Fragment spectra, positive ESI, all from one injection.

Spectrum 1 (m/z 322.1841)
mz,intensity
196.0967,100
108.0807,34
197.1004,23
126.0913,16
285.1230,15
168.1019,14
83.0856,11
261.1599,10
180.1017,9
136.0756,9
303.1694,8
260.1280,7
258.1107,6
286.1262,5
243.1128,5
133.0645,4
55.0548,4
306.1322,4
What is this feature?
Small ions: 136.0756 C8H10NO+, 126.0913 C7H12NO+, 108.0807 C7H10N+, 83.0856 C6H11+. Elutes at 192 s.

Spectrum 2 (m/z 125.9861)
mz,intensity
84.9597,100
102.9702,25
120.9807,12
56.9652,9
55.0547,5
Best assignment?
Likely calcium adduct ion: CaC3H4NO2+. Elutes at 193 s.

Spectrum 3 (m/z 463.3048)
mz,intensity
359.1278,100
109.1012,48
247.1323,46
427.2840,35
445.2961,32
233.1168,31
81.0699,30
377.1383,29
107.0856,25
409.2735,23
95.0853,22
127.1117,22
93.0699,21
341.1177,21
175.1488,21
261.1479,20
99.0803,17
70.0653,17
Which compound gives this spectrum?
Mass differences fit 2 H2O to 427.2840, 3 H2O to 409.2735. Small ions: 127.1117 C8H15O+, 109.1012 C8H13+, 107.0856 C8H11+, 99.0803 C6H11O+, 95.0853 C7H11+, 93.0699 C7H9+, 81.0699 C6H9+, 70.0653 C4H8N+. Elutes at 193 s.

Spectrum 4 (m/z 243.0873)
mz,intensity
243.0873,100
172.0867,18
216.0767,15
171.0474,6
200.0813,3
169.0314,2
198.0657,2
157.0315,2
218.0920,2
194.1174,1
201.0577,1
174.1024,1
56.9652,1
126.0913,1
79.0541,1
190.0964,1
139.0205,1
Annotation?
Tentatively lumichrome, Cc1cc2nc3[nH]c(=O)[nH]c(=O)c3nc2cc1C (C12H10N4O2, [M+H]+). This scan alone may not settle the call. Elutes at 194 s.
Peak assignments: 243.0873 C12H11N4O2+ precursor; 216.0767 C11H10N3O2+; 200.0813 C11H10N3O+; 198.0657 C11H8N3O+; 172.0867 C10H10N3+
Possible structures for C12H10N4O2 [M+H]+ (probability): lumichrome, Cc1cc2nc3[nH]c(=O)[nH]c(=O)c3nc2cc1C (53%); Cc1cc(C)c2nc3c(=O)[nH][nH]c(=O)c3nc2c1 (10%); 6,9-dimethyl-1H-benzo[g]pteridine-2,4-dione, Cc1ccc(C)c2nc3c(=O)[nH]c(=O)[nH]c3nc12 (6%); other (31%)

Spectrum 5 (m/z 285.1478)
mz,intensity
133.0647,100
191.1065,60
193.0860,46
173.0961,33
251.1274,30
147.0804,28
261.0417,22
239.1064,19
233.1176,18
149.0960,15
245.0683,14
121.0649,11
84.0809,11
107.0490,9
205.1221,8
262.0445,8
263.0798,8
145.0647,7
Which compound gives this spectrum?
Mass differences fit C2H6O to 239.1064. Small ions: 149.0960 C10H13O+, 121.0649 C8H9O+, 107.0490 C7H7O+, 84.0809 C5H10N+. Elutes at 194 s.

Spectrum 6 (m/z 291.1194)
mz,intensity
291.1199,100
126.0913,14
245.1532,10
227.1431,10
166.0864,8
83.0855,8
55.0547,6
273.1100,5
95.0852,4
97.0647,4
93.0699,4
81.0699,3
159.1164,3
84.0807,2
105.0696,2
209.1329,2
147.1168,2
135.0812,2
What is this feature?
Mass differences fit H2O to 273.1100. Small ions: 159.1164 C12H15+, 147.1168 C11H15+, 126.0913 C7H12NO+, 105.0696 C8H9+, 97.0647 C6H9O+, 95.0852 C7H11+, 93.0699 C7H9+, 84.0807 C5H10N+, 83.0855 C6H11+, 81.0699 C6H9+, 55.0547 C4H7+. Elutes at 195 s.

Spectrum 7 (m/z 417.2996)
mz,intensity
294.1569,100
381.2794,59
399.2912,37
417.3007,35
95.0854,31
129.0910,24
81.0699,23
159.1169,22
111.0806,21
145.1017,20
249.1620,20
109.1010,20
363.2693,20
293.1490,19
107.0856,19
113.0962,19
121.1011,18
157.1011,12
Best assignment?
Ion formula C26H41O4+; adduct and structure open. Elutes at 195 s.
Peak assignments: 417.3007 C26H41O4+ precursor; 381.2794 C26H37O2+; 363.2693 C26H35O+; 159.1169 C12H15+; 157.1011 C12H13+; 145.1017 C11H13+; 129.0910 C7H13O2+; 121.1011 C9H13+; 113.0962 C7H13O+; 111.0806 C7H11O+; 109.1010 C8H13+; 107.0856 C8H11+; 95.0854 C7H11+; 81.0699 C6H9+

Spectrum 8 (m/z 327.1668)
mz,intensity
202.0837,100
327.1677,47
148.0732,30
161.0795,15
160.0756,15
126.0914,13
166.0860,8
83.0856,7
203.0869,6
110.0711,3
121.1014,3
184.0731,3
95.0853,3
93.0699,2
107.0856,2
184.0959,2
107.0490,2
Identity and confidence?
Ion C17H24N2NaO3+, likely [M+Na]+ of C17H24N2O3; structure open. This scan alone may not settle the call. Elutes at 196 s.
Peak assignments: 327.1677 C17H24N2NaO3+ precursor; 202.0837 C10H13NNaO2+; 166.0860 C9H12NO2+; 160.0756 C10H10NO+; 148.0732 C7H11NNaO+; 126.0914 C7H12NO+; 83.0856 C6H11+

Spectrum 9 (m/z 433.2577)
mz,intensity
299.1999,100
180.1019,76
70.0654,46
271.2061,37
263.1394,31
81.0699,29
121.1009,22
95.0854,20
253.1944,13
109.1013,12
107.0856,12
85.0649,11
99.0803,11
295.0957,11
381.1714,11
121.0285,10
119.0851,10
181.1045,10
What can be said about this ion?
Mass differences fit C6H10O5 to 271.2061, C6H12O6 to 253.1944. Small ions: 121.1009 C9H13+, 119.0851 C9H11+, 109.1013 C8H13+, 107.0856 C8H11+, 99.0803 C6H11O+, 95.0854 C7H11+, 85.0649 C5H9O+, 81.0699 C6H9+, 70.0654 C4H8N+. Elutes at 196 s.

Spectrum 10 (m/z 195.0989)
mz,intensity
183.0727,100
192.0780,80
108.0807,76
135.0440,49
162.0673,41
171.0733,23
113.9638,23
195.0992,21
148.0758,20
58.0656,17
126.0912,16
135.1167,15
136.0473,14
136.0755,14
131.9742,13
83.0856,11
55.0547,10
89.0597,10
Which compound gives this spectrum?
Tentative composition C9H16NaO3+. The call may need more than this one scan. Some main peaks are unassigned, so the spectrum may be mixed. Elutes at 198 s.

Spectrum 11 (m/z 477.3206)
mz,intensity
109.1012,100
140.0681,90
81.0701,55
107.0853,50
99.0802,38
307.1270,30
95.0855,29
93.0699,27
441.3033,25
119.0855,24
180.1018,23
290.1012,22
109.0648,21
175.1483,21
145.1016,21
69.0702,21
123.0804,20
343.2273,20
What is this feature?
Tentative composition C28H45O6+. Elutes at 198 s.
Peak assignments: 343.2273 C22H31O3+; 175.1483 C13H19+; 145.1016 C11H13+; 123.0804 C8H11O+; 119.0855 C9H11+; 109.1012 C8H13+; 109.0648 C7H9O+; 107.0853 C8H11+; 99.0802 C6H11O+; 95.0855 C7H11+; 93.0699 C7H9+; 81.0701 C6H9+; 69.0702 C5H9+

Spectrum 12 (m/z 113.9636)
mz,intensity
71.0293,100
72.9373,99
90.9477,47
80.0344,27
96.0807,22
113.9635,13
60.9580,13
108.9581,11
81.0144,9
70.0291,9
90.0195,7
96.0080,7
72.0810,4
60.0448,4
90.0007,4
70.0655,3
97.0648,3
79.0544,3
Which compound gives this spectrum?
Likely iron adduct ion: FeC2H4NO+. This scan alone may not settle the call. Elutes at 199 s.

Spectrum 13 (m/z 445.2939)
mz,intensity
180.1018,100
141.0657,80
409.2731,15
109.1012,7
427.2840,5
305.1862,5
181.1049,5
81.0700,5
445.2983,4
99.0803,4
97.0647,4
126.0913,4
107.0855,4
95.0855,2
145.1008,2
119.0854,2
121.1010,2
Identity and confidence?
Tentative composition C27H41O5+. This scan alone may not settle the call. Some main peaks are unassigned, so the spectrum may be mixed. Elutes at 199 s.

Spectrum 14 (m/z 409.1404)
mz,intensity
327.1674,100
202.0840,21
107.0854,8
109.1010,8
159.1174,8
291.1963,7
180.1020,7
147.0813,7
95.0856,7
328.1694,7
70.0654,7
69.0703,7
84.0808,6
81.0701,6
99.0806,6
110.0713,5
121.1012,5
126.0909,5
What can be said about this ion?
Small ions: 159.1174 C12H15+, 121.1012 C9H13+, 110.0713 C5H8N3+, 109.1010 C8H13+, 107.0854 C8H11+, 99.0806 C6H11O+, 95.0856 C7H11+, 84.0808 C5H10N+, 81.0701 C6H9+, 70.0654 C4H8N+, 69.0703 C5H9+. Elutes at 200 s.

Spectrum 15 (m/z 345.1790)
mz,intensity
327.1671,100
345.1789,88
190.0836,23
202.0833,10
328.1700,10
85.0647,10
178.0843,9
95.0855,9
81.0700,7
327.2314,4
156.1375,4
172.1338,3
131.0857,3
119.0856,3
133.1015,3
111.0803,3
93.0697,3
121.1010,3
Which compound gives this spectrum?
Small ions: 95.0855 C7H11+, 85.0647 C5H9O+, 81.0700 C6H9+. Elutes at 201 s.

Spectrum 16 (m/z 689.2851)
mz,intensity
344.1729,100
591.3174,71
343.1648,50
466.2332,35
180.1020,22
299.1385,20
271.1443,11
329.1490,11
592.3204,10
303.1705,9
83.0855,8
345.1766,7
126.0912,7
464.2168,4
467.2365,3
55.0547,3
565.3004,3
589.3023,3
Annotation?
Small ions: 126.0912 C7H12NO+, 83.0855 C6H11+. Elutes at 201 s.

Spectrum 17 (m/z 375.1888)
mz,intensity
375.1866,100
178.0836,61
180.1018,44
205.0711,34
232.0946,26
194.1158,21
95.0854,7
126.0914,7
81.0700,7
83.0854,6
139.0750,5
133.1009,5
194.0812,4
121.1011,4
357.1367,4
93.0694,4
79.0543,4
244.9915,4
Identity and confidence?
Tentative composition C18H28N2NaO5+. This ion alone may not settle the call. Elutes at 202 s.
Peak assignments: 375.1866 C18H28N2NaO5+ precursor; 232.0946 C11H15NNaO3+; 205.0711 C9H12NNaO3+•; 194.1158 C9H17NNaO2+; 194.0812 C10H12NO3+; 180.1018 C10H14NO2+; 178.0836 C8H13NNaO2+; 139.0750 C8H11O2+; 133.1009 C10H13+; 126.0914 C7H12NO+; 121.1011 C9H13+; 95.0854 C7H11+; 93.0694 C7H9+; 83.0854 C6H11+; 81.0700 C6H9+; 79.0543 C6H7+

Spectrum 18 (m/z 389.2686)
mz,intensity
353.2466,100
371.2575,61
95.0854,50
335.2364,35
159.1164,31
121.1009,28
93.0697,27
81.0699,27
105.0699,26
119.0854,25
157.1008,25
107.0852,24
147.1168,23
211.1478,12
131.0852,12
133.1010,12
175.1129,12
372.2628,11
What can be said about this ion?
Likely CC(CCC(=O)O)C1CCC2C3C(O)C(O)C4CC(O)CCC4(C)C3CC(O)C12C or a close isomer (C24H40O6, [M+H-2H2O]+). Elutes at 202 s.
Peak assignments: 371.2575 C24H35O3+; 353.2466 C24H33O2+; 335.2364 C24H31O+; 211.1478 C16H19+; 159.1164 C12H15+; 157.1008 C12H13+; 147.1168 C11H15+; 133.1010 C10H13+; 131.0852 C10H11+; 121.1009 C9H13+; 119.0854 C9H11+; 107.0852 C8H11+; 105.0699 C8H9+; 95.0854 C7H11+; 93.0697 C7H9+; 81.0699 C6H9+
Possible structures (probability): 3beta,7alpha,12alpha-Trihydroxychol-5-en-24-oic Acid, CC(CCC(=O)O)C1CCC2C3C(O)C=C4CC(O)CCC4(C)C3CC(O)C12C as [M+H-H2O]+ (11%); CC(CCC(=O)O)C1CCC2C3C(O)C(O)C4CC(O)CCC4(C)C3CC(O)C12C as [M+H-2H2O]+ (5%); CC(CCC(=O)O)C1CCC2C3C(=O)C(O)C4CC(O)CCC4(C)C3CCC12C as [M+H-H2O]+ (4%); other (80%)

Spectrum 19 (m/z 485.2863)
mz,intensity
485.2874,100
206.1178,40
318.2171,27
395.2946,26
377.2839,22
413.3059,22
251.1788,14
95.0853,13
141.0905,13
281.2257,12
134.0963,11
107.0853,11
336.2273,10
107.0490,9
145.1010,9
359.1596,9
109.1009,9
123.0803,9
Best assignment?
Tentative composition C27H42NaO6+. This ion alone may not settle the call. Elutes at 204 s.
Peak assignments: 485.2874 C27H42NaO6+ precursor; 281.2257 C21H29+; 251.1788 C19H23+; 145.1010 C11H13+; 141.0905 C8H13O2+; 123.0803 C8H11O+; 109.1009 C8H13+; 107.0853 C8H11+; 107.0490 C7H7O+; 95.0853 C7H11+

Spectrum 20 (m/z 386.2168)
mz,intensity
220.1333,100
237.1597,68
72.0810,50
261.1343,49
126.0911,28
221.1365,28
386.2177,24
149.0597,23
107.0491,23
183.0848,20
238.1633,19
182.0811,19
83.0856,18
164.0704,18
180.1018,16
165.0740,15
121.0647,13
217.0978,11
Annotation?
Small ions: 126.0911 C7H12NO+, 121.0647 C8H9O+, 107.0491 C7H7O+, 83.0856 C6H11+, 72.0810 C4H10N+. Elutes at 205 s.

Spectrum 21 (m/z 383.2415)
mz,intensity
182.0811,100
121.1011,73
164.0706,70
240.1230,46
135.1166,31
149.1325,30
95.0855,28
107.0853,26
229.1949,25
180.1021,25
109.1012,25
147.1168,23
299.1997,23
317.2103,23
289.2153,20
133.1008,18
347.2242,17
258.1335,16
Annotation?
Tentative composition C21H35O6+. This ion alone may not settle the call. Elutes at 205 s.
Peak assignments: 317.2103 C20H29O3+; 299.1997 C20H27O2+; 289.2153 C19H29O2+; 229.1949 C17H25+; 149.1325 C11H17+; 147.1168 C11H15+; 135.1166 C10H15+; 133.1008 C10H13+; 121.1011 C9H13+; 109.1012 C8H13+; 107.0853 C8H11+; 95.0855 C7H11+

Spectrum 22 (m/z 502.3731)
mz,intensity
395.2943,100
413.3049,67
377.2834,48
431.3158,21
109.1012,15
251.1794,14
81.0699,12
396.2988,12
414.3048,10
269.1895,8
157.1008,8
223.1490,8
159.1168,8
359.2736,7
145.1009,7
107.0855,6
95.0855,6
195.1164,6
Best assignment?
Ion C27H52NO7+, likely [M+NH4]+ of C27H48O7; structure open. Some main peaks are unassigned, so the spectrum may be mixed. Elutes at 207 s.

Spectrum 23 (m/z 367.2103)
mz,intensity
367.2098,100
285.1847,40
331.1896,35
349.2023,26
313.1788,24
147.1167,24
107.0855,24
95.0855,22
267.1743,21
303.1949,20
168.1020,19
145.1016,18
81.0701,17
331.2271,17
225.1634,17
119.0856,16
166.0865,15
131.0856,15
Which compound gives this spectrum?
Ion C20H31O6+, likely [M+H]+ of C20H30O6; structure open. Elutes at 207 s.
Peak assignments: 367.2098 C20H31O6+ precursor; 331.1896 C20H27O4+; 313.1788 C20H25O3+; 303.1949 C19H27O3+; 285.1847 C19H25O2+; 267.1743 C19H23O+; 225.1634 C17H21+; 147.1167 C11H15+; 145.1016 C11H13+; 131.0856 C10H11+; 119.0856 C9H11+; 107.0855 C8H11+; 95.0855 C7H11+; 81.0701 C6H9+

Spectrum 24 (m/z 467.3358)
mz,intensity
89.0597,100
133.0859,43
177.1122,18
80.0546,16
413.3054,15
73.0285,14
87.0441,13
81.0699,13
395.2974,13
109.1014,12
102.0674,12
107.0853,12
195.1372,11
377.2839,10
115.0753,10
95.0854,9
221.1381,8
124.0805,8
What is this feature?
Ion C27H47O6+, likely [M+H]+ of C27H46O6; structure open. This scan alone may not settle the call. Elutes at 208 s.
Peak assignments: 413.3054 C27H41O3+; 377.2839 C27H37O+; 195.1372 C12H19O2+; 115.0753 C6H11O2+; 109.1014 C8H13+; 107.0853 C8H11+; 95.0854 C7H11+; 87.0441 C4H7O2+; 81.0699 C6H9+; 73.0285 C3H5O2+

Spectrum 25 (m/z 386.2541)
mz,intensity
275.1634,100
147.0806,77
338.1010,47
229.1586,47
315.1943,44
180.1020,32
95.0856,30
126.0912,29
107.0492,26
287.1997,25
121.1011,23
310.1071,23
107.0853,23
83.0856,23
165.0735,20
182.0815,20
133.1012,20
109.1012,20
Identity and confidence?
Tentative composition C20H36NO6+. This ion alone may not settle the call. Elutes at 208 s.
Peak assignments: 315.1943 C20H27O3+; 287.1997 C19H27O2+; 275.1634 C17H23O3+; 182.0815 C9H12NO3+; 180.1020 C10H14NO2+; 147.0806 C10H11O+; 133.1012 C10H13+; 121.1011 C9H13+; 109.1012 C8H13+; 107.0853 C8H11+; 107.0492 C7H7O+; 95.0856 C7H11+; 83.0856 C6H11+

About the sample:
Sample origin: Rattus norvegicus
Acquired on: maXis
Run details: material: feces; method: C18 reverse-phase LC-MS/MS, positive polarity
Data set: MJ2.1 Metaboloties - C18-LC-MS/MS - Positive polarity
